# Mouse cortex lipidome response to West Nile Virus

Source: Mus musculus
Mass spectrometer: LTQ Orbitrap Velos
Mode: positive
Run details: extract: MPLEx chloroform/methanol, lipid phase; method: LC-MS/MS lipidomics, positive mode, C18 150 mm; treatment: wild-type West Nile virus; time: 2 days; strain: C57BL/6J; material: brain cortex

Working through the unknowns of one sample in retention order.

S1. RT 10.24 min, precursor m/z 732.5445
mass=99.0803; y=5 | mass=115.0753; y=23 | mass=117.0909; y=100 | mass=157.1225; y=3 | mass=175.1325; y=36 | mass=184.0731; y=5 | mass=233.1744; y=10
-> Fragments: 175.1325 C9H19O3+, 117.0909 C6H13O2+. [M+NH4]+ of C36H74O13, probably PPG (12), CC(O)COC(C)COC(C)COC(C)COC(C)COC(C)COC(C)COC(C)COC(C)COC(C)COC(C)COC(C)CO. Confidence 0.89.
Structure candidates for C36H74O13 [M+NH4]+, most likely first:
- PPG (12), CC(O)COC(C)COC(C)COC(C)COC(C)COC(C)COC(C)COC(C)COC(C)COC(C)COC(C)COC(C)CO 89%
- not listed 11%

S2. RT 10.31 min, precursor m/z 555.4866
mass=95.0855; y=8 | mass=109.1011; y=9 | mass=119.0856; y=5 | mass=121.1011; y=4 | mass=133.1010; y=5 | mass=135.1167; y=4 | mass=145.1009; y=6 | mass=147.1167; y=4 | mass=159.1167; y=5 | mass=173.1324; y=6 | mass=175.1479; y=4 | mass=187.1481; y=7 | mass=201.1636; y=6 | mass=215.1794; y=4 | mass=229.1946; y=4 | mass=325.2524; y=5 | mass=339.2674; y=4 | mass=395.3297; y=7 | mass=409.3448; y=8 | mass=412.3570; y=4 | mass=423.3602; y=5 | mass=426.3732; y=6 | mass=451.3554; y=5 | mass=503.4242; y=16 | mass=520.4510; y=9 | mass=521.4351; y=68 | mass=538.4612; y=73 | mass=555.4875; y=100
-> Best ion formula, uncertain: C36H63N2O2+. A better scan would help confirm this. Confidence 0.81.

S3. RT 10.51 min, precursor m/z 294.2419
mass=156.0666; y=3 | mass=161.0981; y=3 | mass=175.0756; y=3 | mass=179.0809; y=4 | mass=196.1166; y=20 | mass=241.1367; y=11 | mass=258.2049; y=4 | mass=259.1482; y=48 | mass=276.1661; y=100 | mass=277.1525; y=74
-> The ion is C18H32NO2+. A better scan would help confirm this. Much of the strong signal is not assigned to this ion.

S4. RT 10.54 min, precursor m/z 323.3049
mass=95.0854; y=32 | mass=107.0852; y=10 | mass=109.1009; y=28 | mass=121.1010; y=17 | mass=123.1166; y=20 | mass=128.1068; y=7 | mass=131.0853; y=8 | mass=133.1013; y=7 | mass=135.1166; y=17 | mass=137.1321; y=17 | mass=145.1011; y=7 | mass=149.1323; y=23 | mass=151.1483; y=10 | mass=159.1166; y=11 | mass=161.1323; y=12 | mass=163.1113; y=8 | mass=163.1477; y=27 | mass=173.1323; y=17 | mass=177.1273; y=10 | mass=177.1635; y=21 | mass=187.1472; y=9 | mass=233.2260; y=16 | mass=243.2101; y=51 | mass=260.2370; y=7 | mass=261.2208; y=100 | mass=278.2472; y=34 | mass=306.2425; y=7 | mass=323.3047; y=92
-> Best ion formula, uncertain: C20H39N2O+. Another ion of the same compound would help confirm this. Confidence 0.68.

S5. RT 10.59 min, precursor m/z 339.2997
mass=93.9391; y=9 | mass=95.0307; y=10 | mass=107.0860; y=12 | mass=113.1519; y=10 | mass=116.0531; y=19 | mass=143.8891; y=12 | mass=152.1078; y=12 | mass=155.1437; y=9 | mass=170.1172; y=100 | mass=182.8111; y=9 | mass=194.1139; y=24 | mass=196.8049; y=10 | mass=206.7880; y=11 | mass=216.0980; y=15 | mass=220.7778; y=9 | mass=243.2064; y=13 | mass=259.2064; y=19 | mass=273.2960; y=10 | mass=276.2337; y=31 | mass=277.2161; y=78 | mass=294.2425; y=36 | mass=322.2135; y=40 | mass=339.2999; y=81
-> Assigned ions: 294.2425 C18H32NO2+, 243.2064 C13H27N2O2+, 170.1172 C9H16NO2+, 152.1078 C9H14NO+. Best ion formula, uncertain: C20H39N2O2+.

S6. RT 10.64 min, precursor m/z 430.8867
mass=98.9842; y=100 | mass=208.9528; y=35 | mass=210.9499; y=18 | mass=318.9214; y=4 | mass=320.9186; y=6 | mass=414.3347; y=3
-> Likely inorganic or metal-containing ion. Confidence 0.80.

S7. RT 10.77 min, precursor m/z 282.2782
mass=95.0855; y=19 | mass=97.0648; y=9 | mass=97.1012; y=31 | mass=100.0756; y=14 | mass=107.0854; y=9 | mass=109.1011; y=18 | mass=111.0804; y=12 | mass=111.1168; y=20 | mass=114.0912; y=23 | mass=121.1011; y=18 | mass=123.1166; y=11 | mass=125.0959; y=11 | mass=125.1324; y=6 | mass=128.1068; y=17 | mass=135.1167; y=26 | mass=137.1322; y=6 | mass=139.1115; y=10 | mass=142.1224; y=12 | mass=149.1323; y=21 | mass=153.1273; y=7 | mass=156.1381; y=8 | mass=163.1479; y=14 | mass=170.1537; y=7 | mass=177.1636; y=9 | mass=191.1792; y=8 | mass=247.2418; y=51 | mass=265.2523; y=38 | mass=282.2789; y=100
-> Main product ions: 265.2523 C18H33O+, 247.2418 C18H31+, 135.1167 C10H15+, 97.1012 C7H13+. Tentatively the lipid FA 18:1 amide (C18H35NO, [M+H]+). Confidence 0.53.

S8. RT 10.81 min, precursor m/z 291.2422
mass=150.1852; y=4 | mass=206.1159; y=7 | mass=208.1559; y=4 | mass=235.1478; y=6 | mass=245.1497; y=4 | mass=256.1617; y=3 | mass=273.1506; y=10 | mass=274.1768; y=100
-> Best ion formula, uncertain: C18H31N2O+. A better scan would help confirm this. Much of the strong signal is not assigned to this ion.

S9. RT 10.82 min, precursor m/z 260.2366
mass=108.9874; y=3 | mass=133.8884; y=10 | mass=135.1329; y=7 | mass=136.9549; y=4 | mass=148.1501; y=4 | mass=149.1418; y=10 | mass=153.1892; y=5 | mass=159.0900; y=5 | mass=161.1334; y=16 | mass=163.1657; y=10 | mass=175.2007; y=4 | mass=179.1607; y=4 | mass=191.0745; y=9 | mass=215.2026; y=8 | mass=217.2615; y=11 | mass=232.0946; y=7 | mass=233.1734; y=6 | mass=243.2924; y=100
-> The ion is C18H30N+. A better scan would help confirm this. Much of the strong signal is not assigned to this ion.

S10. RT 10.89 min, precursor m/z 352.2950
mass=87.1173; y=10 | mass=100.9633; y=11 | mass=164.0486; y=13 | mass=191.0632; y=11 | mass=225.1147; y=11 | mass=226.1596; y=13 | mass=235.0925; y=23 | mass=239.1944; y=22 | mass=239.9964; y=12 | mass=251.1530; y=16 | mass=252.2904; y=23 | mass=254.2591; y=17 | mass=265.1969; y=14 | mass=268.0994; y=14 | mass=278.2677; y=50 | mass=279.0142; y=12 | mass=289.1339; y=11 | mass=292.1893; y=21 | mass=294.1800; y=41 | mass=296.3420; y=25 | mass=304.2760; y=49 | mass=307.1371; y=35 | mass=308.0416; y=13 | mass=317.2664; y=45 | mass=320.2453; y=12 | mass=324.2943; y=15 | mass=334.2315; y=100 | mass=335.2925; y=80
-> Best ion formula, uncertain: C20H38N3O2+. A better scan would help confirm this. Much of the strong signal is not assigned to this ion.

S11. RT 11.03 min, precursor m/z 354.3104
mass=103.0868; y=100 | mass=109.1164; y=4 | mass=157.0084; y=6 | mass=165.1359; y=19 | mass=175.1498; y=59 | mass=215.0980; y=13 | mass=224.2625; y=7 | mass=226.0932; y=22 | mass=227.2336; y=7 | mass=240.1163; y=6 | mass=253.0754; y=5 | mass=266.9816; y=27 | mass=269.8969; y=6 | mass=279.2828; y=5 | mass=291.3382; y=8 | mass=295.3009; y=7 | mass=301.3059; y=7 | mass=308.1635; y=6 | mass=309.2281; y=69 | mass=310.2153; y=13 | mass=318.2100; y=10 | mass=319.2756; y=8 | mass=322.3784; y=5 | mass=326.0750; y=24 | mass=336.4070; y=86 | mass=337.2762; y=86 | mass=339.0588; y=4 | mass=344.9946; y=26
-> Best ion formula, uncertain: C20H40N3O2+. A better scan would help confirm this. Much of the strong signal is not assigned to this ion.

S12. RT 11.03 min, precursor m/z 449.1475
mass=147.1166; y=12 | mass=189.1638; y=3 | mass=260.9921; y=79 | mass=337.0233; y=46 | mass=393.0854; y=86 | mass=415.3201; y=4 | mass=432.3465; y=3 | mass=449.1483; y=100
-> Ranked ion formulas (unconfirmed): C20H25N4O6S+ (score 0.43, explains 82%); C19H31O8P2+ (score 0.34, explains 85%); C24H27NaO5P+ (score 0.12, explains 85%). Mass differences fit C4H8 to 393.0854. Low-mass fragments fit 147.1166 C11H15+.

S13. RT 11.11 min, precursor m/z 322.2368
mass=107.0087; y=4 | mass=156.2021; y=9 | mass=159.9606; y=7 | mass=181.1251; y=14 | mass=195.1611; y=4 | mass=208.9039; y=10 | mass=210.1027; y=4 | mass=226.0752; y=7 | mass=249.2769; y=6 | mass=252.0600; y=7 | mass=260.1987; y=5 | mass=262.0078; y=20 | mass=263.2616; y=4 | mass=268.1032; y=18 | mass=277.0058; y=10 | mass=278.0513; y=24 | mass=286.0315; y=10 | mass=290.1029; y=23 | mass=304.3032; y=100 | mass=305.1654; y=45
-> Best ion formula, uncertain: C19H32NO3+. A better scan would help confirm this. Much of the strong signal is not assigned to this ion.

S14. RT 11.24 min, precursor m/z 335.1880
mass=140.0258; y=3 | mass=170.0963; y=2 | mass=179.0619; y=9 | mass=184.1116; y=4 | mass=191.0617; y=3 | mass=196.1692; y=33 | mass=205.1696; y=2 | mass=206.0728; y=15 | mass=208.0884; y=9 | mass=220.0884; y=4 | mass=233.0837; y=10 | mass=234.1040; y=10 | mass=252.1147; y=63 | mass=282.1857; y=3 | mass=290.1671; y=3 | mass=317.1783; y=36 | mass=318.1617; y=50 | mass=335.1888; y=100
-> Fragments: 318.1617 C19H25ClNO+, 317.1783 C19H26ClN2+, 252.1147 C14H19ClNO+. Ion C19H28ClN2O+, likely [M+H]+ of C19H27ClN2O; structure open. Confidence 0.88.

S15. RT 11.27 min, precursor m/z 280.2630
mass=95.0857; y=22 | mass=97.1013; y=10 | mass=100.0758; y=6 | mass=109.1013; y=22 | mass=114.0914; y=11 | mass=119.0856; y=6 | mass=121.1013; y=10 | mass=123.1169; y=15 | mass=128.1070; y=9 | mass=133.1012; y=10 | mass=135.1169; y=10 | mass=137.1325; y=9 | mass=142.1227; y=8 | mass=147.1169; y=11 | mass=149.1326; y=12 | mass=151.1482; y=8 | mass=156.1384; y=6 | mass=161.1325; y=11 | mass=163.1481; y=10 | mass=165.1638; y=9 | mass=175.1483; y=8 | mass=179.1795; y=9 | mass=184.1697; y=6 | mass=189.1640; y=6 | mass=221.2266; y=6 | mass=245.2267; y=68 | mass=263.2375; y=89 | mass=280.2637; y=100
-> Fragments: 263.2375 C18H31O+, 245.2267 C18H29+, 95.0857 C7H11+. Likely the lipid FA 18:2 amide (C18H33NO, [M+H]+). Confidence 0.75.

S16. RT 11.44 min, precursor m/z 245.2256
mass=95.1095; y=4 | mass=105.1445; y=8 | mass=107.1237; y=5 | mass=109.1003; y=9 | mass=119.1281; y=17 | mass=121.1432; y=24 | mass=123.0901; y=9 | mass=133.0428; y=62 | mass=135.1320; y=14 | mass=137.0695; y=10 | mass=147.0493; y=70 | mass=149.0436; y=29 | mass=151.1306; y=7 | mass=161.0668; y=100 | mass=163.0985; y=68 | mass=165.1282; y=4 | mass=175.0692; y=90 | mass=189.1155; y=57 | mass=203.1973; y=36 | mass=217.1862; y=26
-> The ion is C18H29+. A better scan would help confirm this. Much of the strong signal is not assigned to this ion.

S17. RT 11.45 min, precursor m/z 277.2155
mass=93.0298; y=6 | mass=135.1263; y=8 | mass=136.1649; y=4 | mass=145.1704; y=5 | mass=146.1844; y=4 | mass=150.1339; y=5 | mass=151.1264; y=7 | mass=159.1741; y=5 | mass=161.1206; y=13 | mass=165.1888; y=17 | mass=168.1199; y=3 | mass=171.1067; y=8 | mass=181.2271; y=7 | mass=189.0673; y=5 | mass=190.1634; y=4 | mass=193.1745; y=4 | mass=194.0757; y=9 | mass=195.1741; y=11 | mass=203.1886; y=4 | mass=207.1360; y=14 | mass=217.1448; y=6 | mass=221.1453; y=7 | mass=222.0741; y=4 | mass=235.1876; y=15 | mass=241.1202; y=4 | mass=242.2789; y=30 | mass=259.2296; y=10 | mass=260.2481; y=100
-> The ion is C18H29O2+. A better scan would help confirm this. Much of the strong signal is not assigned to this ion.

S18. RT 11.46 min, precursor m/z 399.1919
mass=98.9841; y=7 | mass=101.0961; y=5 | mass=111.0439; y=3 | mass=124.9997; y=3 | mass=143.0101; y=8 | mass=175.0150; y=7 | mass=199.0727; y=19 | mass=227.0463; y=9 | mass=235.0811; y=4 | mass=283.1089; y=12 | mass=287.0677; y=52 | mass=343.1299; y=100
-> Ranked ion formulas (unconfirmed): C20H32O6P+ (score 0.54, explains 96%); C25H28NaO3+ (score 0.09, explains 96%). The first would be C20H31O6P as [M+H]+. Assuming C20H32O6P+: fragment formulas: 343.1299 C16H24O6P+, 287.0677 C12H16O6P+, 283.1089 C14H20O4P+, 199.0727 C6H16O5P+. Mass differences fit C4H8 to 343.1299.

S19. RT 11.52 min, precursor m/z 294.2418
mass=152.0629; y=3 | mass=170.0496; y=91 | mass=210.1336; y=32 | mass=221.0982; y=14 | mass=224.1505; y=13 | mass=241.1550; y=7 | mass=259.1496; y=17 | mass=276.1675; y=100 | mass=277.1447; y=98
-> Best ion formula, uncertain: C18H32NO2+. Much of the strong signal is not assigned to this ion.
